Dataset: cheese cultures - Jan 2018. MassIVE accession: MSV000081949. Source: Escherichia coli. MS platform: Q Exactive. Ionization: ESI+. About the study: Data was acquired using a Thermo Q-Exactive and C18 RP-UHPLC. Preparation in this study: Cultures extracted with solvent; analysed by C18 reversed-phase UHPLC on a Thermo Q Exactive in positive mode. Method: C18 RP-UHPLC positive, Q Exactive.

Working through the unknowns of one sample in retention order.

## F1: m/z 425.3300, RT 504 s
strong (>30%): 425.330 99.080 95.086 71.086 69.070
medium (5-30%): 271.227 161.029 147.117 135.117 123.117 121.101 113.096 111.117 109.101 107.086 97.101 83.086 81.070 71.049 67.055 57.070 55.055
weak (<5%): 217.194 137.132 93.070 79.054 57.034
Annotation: Fragments with one fitting formula: 147.117 C11H15+, 135.117 C10H15+, 123.117 C9H15+, 121.101 C9H13+, 113.096 C7H13O+, 111.117 C8H15+, 109.101 C8H13+, 107.086 C8H11+, 99.080 C6H11O+, 97.101 C7H13+, 95.086 C7H11+, 83.086 C6H11+, 81.070 C6H9+, 71.086 C5H11+, 71.049 C4H7O+, 69.070 C5H9+, 67.055 C5H7+, 57.070 C4H9+, 55.055 C4H7+.

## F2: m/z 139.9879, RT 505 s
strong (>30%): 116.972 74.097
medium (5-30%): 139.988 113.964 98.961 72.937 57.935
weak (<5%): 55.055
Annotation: Reads as inorganic or metal-containing ion. A better scan would help confirm this.

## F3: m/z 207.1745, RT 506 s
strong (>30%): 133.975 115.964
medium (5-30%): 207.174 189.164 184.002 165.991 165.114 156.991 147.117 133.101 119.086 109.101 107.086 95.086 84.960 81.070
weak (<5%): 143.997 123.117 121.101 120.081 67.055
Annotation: Likely formula C14H22O ([M+H]+, ion C14H23O+). Some main peaks are unassigned, so the spectrum may be mixed.
